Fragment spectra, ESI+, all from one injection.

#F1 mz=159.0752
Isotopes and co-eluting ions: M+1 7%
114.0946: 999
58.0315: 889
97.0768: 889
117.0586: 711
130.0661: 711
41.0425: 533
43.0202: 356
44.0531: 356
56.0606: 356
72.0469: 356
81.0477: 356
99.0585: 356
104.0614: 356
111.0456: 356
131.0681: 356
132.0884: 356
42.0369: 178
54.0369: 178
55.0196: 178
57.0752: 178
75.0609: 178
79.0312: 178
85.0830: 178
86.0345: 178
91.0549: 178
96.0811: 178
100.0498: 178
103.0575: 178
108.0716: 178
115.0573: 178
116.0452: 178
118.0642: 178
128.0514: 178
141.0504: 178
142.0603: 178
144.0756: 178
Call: Ion formula probably C6H11N2O3+. A better scan would help confirm this. Some main peaks are unassigned, so the spectrum may be mixed. Eluted at 1.4 min.

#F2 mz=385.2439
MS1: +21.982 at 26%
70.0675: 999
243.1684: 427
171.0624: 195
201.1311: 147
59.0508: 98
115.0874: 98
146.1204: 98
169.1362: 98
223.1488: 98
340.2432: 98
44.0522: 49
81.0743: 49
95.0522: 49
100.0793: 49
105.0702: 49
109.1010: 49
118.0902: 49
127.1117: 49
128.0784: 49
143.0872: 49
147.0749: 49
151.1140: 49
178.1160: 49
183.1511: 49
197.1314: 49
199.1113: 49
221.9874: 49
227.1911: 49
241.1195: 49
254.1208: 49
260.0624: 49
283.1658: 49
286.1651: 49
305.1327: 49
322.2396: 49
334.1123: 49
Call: Low-mass fragments fit 169.1362 C9H17N2O+, 115.0874 C5H11N2O+, 59.0508 C3H7O+. No confident formula. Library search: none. Eluted at 1.4 min.

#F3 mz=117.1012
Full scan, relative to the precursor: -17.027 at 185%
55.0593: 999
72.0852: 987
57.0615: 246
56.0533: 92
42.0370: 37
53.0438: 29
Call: Ion formula C5H13N2O+; adduct and structure open. Some main peaks are unassigned, so the spectrum may be mixed. Eluted at 1.4 min.

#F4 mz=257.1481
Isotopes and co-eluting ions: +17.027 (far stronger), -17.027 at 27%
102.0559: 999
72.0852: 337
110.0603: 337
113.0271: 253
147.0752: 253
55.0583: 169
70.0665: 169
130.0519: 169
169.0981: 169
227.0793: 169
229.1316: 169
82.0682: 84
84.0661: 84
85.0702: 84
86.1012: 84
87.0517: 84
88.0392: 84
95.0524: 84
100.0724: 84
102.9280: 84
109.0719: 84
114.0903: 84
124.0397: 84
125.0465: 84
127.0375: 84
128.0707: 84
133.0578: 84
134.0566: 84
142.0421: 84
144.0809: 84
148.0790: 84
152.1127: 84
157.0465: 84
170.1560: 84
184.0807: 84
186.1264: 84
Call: Low-mass fragments fit 102.0559 C4H8NO2+, 88.0392 C3H6NO2+, 70.0665 C4H8N+. No confident formula. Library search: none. Eluted at 1.4 min.

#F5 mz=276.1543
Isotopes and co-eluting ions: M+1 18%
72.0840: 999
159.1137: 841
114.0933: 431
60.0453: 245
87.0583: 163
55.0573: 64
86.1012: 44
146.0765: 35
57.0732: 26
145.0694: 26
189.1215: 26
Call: C11H22N3O5+; most likely C11H21N3O5 as [M+H]+. No structure assigned. Eluted at 1.4 min.
Candidates for C11H21N3O5 [M+H]+, with the chance of each: Ser-Val-Ala, CC(NC(=O)C(NC(=O)C(N)CO)C(C)C)C(=O)O: 41%; other: 59%
Peaks: 159.1137 = C7H15N2O2+; 114.0933 = C6H12NO+; 60.0453 = C2H6NO+

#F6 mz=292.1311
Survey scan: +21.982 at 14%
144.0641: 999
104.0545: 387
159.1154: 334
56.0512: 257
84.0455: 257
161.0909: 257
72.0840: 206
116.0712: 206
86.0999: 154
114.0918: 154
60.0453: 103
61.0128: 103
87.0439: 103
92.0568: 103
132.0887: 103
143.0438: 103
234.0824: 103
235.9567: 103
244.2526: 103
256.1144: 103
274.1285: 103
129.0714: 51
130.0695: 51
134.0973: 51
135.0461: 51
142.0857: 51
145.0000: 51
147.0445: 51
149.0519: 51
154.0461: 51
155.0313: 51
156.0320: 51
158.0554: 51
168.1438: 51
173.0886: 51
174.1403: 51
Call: Mass differences fit 2 H2O to 256.1144. Low-mass fragments fit 129.0714 C10H9+, 116.0712 C5H10NO2+, 87.0439 C4H7O2+, 84.0455 C4H6NO+, 60.0453 C2H6NO+, 56.0512 C3H6N+. No confident formula. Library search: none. Eluted at 1.4 min.

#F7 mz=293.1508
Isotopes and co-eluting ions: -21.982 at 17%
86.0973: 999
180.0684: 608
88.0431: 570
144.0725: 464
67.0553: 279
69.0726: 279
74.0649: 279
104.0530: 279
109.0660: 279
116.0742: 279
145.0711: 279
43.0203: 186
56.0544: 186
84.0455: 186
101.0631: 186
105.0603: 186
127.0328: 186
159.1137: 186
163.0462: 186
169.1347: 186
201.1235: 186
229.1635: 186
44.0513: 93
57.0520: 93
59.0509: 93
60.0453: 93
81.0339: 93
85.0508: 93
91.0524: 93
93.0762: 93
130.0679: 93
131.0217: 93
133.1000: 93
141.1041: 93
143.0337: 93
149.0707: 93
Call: Low-mass fragments fit 86.0973 C5H12N+, 84.0455 C4H6NO+, 67.0553 C5H7+, 60.0453 C2H6NO+, 59.0509 C3H7O+, 44.0513 C2H6N+. No confident formula. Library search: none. Eluted at 1.4 min.

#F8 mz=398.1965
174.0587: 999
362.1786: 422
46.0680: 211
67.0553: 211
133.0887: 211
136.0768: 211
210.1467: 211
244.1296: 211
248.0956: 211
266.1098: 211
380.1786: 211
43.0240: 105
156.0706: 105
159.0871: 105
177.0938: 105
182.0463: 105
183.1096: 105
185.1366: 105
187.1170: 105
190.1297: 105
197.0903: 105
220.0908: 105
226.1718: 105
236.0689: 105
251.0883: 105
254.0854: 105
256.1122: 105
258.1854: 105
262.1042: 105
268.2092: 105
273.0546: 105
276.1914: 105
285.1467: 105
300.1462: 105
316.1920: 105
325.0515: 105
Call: Mass differences fit 2 H2O to 362.1786. Low-mass fragments fit 67.0553 C5H7+. Ranked ion formulas (unconfirmed): C20H32NO5S+ (score 0.18, explains 75%). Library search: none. Eluted at 1.4 min.

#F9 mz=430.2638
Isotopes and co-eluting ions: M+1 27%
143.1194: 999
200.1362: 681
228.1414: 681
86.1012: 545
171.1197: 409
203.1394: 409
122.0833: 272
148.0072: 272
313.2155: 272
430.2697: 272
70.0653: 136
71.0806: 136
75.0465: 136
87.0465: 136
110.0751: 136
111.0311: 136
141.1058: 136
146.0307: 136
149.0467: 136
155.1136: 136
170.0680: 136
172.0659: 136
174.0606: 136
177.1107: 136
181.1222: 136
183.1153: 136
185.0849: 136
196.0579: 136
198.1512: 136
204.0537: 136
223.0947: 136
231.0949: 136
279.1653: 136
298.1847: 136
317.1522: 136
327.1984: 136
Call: Ion formula probably C19H36N5O6+. The call may need more than this one scan. Eluted at 1.4 min.
Peaks: 430.2697 = C19H36N5O6+ (precursor); 313.2155 = C16H29N2O4+; 231.0949 = C16H11N2+; 228.1414 = C15H18NO+; 223.0947 = C7H15N2O6+; 198.1512 = C11H20NO2+; 196.0579 = C4H10N3O6+; 183.1153 = C9H15N2O2+; 171.1197 = C13H15+; 143.1194 = C7H15N2O+; 122.0833 = C4H12NO3+; 70.0653 = C4H8N+

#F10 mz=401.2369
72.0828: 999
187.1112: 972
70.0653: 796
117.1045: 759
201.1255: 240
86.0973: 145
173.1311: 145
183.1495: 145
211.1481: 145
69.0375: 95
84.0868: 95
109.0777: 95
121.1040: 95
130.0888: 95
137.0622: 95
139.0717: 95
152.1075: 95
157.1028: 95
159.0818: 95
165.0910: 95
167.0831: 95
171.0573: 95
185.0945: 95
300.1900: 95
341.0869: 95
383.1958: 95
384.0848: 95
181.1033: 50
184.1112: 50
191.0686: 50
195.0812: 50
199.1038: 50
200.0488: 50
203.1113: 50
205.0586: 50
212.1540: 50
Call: Ion formula probably C18H33N4O6+. The call may need more than this one scan. Eluted at 1.4 min.
Peaks: 211.1481 = C16H19+; 205.0586 = C5H9N4O5+; 201.1255 = C9H17N2O3+; 199.1038 = C4H15N4O5+; 195.0812 = C14H11O+; 191.0686 = C6H11N2O5+; 185.0945 = C8H13N2O3+; 183.1495 = C10H19N2O+; 181.1033 = C14H13+; 173.1311 = C8H17N2O2+; 171.0573 = C10H7N2O+; 167.0831 = C8H11N2O2+; 159.0818 = C11H11O+; 157.1028 = C12H13+; 152.1075 = C9H14NO+; 139.0717 = C3H11N2O4+; 137.0622 = C8H9O2+; 130.0888 = C6H12NO2+; 117.1045 = C5H13N2O+; 109.0777 = C6H9N2+; 86.0973 = C5H12N+; 72.0828 = C4H10N+; 70.0653 = C4H8N+

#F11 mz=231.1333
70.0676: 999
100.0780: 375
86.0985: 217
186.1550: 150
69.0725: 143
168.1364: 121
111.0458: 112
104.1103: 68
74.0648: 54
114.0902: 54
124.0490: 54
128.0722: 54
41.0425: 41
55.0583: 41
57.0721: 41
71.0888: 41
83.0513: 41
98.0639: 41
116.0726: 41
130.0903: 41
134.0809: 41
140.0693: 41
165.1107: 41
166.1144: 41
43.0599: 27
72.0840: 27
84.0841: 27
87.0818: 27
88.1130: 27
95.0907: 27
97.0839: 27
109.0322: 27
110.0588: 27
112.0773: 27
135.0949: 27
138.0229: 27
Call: C10H19N2O4+; most likely C10H18N2O4 as [M+H]+. No structure assigned. Some main peaks are unassigned, so the spectrum may be mixed. Eluted at 1.4 min.

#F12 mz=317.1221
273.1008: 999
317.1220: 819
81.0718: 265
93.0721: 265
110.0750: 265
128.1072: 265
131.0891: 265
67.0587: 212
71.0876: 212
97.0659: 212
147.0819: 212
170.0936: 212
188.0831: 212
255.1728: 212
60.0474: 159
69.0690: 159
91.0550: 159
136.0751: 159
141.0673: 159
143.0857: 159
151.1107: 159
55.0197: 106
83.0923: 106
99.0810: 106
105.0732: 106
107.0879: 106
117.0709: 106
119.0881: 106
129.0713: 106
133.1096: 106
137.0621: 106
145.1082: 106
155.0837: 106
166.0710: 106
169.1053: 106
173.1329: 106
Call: Mass differences fit C5H7NO3 to 188.0831, C6H12O6 to 137.0621. Low-mass fragments fit 145.1082 C5H13N4O+, 129.0713 C10H9+, 117.0709 C9H9+, 107.0879 C8H11+, 93.0721 C7H9+, 91.0550 C7H7+, 81.0718 C6H9+, 71.0876 C5H11+, 69.0690 C5H9+, 55.0197 C3H3O+. Ranked ion formulas (unconfirmed): C15H17N4O4+ (score 0.17, explains 81%). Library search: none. Eluted at 1.4 min.

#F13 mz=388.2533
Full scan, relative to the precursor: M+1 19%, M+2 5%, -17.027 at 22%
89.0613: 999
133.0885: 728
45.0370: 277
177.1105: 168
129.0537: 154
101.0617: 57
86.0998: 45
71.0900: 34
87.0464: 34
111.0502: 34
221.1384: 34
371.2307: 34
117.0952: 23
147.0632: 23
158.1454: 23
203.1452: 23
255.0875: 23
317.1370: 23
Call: Likely Octaethylene glycol, OCCOCCOCCOCCOCCOCCOCCOCCO (C16H34O9, [M+NH4]+). Class: Organooxygen compounds. A better scan would help confirm this. Eluted at 1.4 min.
Candidates for C16H34O9 [M+NH4]+, with the chance of each: Octaethylene glycol, OCCOCCOCCOCCOCCOCCOCCOCCO: 85%; other: 15%
Peaks: 133.0885 = C6H13O3+ (*CCOCCOCCO); 101.0617 = C5H9O2+; 89.0613 = C4H9O2+ (*CCOCCO)

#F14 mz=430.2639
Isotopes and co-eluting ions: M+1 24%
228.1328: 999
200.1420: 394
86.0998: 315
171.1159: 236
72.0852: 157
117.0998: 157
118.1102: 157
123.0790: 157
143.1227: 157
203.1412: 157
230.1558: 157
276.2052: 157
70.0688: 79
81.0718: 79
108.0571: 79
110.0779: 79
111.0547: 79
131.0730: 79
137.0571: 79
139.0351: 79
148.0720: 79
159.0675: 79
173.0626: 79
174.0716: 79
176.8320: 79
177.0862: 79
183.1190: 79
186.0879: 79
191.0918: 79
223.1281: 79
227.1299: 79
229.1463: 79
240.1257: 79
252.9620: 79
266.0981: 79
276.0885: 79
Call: Ion formula probably C19H36N5O6+. The call may need more than this one scan. Eluted at 1.4 min.
Peaks: 276.2052 = C11H26N5O3+; 240.1257 = C12H18NO4+; 230.1558 = C15H20NO+; 228.1328 = C5H18N5O5+; 203.1412 = C9H19N2O3+; 200.1420 = C9H18N3O2+; 191.0918 = C8H15O5+; 186.0879 = C7H12N3O3+; 183.1190 = C14H15+; 173.0626 = C11H9O2+; 148.0720 = C4H10N3O3+; 139.0351 = C2H7N2O5+; 137.0571 = C3H9N2O4+; 123.0790 = C3H11N2O3+; 108.0571 = C5H6N3+; 81.0718 = C6H9+

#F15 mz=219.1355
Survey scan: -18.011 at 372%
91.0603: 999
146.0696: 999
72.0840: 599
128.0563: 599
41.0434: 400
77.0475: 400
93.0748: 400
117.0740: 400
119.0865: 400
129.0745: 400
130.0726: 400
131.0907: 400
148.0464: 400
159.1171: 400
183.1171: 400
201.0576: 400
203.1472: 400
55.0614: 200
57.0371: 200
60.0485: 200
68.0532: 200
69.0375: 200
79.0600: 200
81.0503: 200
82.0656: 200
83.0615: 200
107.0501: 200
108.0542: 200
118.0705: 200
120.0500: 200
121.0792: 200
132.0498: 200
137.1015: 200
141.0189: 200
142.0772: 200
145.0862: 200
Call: Mass differences fit 2 H2O to 183.1171, C2H4O2 to 159.1171. Low-mass fragments fit 83.0615 C4H7N2+. No confident formula. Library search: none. Eluted at 1.4 min.

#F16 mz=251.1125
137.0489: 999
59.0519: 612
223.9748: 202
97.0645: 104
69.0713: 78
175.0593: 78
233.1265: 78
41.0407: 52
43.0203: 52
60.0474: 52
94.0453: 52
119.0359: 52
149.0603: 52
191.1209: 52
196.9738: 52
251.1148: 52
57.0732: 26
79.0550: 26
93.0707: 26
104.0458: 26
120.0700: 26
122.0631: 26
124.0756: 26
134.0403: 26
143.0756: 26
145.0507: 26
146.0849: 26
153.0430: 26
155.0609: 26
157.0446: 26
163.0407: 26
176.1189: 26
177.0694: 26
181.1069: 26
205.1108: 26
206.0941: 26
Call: Ion formula probably C11H15N4O3+. The call may need more than this one scan. Eluted at 1.4 min.
Peaks: 251.1148 = C11H15N4O3+ (precursor); 149.0603 = C9H9O2+; 119.0359 = C5H3N4+; 69.0713 = C5H9+

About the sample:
Organism or sample type: Haliotis discus hannai
MS platform: ABI Sciex 5600 TripleTOF
Material: hepatopancreas
Acclimation: 30 °C for 62 days
Method: positive ion mode, HILIC
Treatment: 31 °C acute heat for 3 hours
Sample: chromatography: HILIC; Acquity UPLC BEH Amide (100 x 2.1mm, 1.7µm); heat exposure: group H exposure to 31°C for 3hours
Data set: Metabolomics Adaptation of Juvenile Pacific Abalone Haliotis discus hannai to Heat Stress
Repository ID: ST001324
